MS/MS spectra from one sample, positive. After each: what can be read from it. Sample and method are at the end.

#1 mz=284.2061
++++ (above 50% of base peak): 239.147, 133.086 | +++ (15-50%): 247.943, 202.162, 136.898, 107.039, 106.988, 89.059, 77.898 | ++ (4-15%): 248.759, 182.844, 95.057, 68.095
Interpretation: C12H30NO6+; most likely C12H26O6 as [M+NH4]+. No structure assigned. This scan alone may not settle the call. (p = 0.86). RT 6.8 min.
Candidates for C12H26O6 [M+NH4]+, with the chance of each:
  3,6,9,12,15-Pentaoxaheptadecan-1-ol, CCOCCOCCOCCOCCOCCO, p=0.49
  other, p=0.51

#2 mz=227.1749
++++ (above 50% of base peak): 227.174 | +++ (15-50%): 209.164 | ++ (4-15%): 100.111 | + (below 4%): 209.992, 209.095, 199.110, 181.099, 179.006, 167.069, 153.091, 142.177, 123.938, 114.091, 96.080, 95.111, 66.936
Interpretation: C12H23N2O2+; most likely C12H22N2O2 as [M+H]+. No structure assigned. (p = 0.76). RT 5.9 min.
Candidates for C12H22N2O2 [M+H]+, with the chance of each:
  1,8-diazacyclotetradeca-7,14-diene-7,14-diol, OC1=NCCCCCC(O)=NCCCCC1, p=0.11
  1,8-diazacyclotetradecane-2,7-dione, O=C1CCCCC(=O)NCCCCCCN1, p=0.05
  other, p=0.84

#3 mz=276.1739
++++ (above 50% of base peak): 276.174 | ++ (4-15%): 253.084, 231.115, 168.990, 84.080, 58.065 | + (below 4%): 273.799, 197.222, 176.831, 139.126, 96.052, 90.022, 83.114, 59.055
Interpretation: Tentative composition C20H22N+. RT 5.7 min.

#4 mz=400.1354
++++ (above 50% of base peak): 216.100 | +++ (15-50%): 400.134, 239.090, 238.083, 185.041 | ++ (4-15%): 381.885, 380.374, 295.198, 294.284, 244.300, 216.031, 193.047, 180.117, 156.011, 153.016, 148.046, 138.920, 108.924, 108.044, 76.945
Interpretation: C19H23NNaO7+; most likely C19H23NO7 as [M+Na]+. No structure assigned. (p = 0.81). RT 5.8 min.

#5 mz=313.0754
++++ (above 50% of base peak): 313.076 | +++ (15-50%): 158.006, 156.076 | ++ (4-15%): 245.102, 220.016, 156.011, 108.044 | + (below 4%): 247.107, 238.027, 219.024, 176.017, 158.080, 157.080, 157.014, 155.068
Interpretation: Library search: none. Tentative formulas, best first: C12H14FN4O3S+ (86% of fragment height). Small ions: 158.080 C7H12NO3+, 156.076 C6H10N3O2+, 108.044 C6H6NO+. RT 5.3 min.

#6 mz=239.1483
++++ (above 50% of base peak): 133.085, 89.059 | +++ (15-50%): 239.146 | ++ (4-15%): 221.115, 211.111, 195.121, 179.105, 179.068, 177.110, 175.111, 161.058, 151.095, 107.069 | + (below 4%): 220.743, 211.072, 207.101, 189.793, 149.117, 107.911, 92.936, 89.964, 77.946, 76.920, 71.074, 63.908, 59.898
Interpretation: [M+H]+ of C10H22O6; best candidate, uncertain: pentaethylene glycol, OCCOCCOCCOCCOCCO. (p = 0.60). RT 6.7 min.
Candidates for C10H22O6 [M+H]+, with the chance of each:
  pentaethylene glycol, OCCOCCOCCOCCOCCO, p=0.60
  other, p=0.40

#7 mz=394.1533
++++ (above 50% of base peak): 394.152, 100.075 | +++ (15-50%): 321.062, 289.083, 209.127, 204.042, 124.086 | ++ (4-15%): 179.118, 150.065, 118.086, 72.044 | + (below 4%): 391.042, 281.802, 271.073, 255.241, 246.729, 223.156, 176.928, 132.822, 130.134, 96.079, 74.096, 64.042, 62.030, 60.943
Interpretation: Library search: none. Tentative formulas, best first: C25H20N3O2+ (78% of fragment height). Small ions: 124.086 C6H10N3+, 100.075 C5H10NO+, 72.044 C3H6NO+. RT 5.9 min.

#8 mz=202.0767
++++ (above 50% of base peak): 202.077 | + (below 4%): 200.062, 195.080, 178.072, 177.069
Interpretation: Probably not a sample metabolite as such: calcium adduct ion, CaC10H14N2+. (p = 0.77). RT 6.2 min.

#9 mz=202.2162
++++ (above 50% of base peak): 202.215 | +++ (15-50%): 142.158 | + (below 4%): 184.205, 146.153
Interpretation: C12H28NO+; most likely C12H27NO as [M+H]+. No structure assigned. (p = 0.87). RT 5.0 min.

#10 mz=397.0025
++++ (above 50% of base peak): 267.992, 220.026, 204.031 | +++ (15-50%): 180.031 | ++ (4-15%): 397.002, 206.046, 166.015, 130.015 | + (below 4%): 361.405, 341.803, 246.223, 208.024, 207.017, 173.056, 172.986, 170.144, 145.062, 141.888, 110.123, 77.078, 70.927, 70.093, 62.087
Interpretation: C14H11Cl2N6O2S+; most likely C14H10Cl2N6O2S as [M+H]+. No structure assigned. (p = 0.76). RT 6.2 min.

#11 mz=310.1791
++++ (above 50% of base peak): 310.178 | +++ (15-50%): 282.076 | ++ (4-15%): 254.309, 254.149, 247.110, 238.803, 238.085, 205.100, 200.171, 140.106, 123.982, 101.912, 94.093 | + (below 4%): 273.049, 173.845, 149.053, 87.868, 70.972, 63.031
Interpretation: Tentative composition C20H24NO2+. This scan alone may not settle the call. RT 4.6 min.

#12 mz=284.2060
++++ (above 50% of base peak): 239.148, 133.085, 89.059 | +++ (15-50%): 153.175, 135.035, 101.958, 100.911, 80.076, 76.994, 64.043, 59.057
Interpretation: C12H30NO6+; most likely C12H26O6 as [M+NH4]+. No structure assigned. This scan alone may not settle the call. (p = 0.86). RT 6.0 min.
Candidates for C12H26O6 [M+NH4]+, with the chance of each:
  3,6,9,12,15-Pentaoxaheptadecan-1-ol, CCOCCOCCOCCOCCOCCO, p=0.49
  other, p=0.51

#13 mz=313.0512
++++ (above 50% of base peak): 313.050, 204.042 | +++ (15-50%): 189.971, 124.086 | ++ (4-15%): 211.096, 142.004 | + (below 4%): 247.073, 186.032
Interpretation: [M+H]+ of C12H13ClN4O2S; best candidate, uncertain: Cc1cc(C)nc(NS(=O)(=O)c2ccc(N)c(Cl)c2)n1. (p = 0.54). RT 5.0 min.
Candidates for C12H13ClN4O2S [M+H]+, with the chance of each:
  Cc1cc(C)nc(NS(=O)(=O)c2ccc(N)c(Cl)c2)n1, p=0.54
  Cc1cc(C)nc(NS(=O)(=O)c2ccc(N)cc2Cl)n1, p=0.16
  Cc1cc(C)nc(NS(=O)(=O)c2ccc(NCl)cc2)n1, p=0.04
  other, p=0.26

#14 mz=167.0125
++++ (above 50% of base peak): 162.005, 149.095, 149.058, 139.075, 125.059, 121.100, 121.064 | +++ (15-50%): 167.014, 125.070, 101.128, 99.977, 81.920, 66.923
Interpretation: Reads as inorganic or metal-containing ion. This scan alone may not settle the call. (p = 0.78). RT 6.8 min.

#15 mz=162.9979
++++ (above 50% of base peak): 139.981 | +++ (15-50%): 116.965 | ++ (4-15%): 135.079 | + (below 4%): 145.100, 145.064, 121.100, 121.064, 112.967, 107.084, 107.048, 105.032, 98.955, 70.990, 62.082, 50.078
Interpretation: Reads as inorganic or metal-containing ion. (p = 0.80). RT 4.9 min.

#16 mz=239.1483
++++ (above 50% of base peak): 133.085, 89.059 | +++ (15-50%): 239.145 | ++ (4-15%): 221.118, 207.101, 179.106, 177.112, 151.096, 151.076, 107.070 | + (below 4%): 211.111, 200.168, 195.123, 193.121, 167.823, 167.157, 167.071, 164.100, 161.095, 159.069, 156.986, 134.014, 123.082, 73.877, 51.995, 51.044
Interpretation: [M+H]+ of C10H22O6; a weak lead is pentaethylene glycol, OCCOCCOCCOCCOCCO or something close to it. This scan alone may not settle the call. (p = 0.54). RT 5.6 min.
Candidates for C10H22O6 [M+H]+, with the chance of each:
  pentaethylene glycol, OCCOCCOCCOCCOCCO, p=0.46
  other, p=0.54

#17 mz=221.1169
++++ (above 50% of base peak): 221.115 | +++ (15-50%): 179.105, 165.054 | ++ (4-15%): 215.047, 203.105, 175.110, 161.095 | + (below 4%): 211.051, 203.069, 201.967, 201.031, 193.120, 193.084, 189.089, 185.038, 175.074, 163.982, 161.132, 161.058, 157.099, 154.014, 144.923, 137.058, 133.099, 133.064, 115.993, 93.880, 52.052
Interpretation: C13H17O3+; most likely C13H16O3 as [M+H]+. No structure assigned. (p = 0.77). RT 5.1 min.

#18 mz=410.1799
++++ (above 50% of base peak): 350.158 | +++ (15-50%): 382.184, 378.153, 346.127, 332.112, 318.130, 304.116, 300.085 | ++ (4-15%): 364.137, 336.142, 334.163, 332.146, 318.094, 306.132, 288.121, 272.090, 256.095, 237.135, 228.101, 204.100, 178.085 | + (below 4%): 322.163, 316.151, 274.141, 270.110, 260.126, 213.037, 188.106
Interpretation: C20H28NO8+; most likely C20H27NO8 as [M+H]+. No structure assigned. (p = 0.83). RT 5.6 min.

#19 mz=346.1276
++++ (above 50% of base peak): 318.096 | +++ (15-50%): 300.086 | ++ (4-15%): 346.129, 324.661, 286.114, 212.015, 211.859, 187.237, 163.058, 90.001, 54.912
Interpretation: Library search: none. Tentative formulas, best first: C19H24NOS2+ (60% of fragment height). Mass differences fit C2H4 to 318.096. RT 5.3 min.

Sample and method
Mass spectrometer: LTQ Orbitrap Elite
Study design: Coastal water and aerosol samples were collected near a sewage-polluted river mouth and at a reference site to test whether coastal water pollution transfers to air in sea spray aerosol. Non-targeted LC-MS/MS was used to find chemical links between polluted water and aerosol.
Run type: pooled QC
Title: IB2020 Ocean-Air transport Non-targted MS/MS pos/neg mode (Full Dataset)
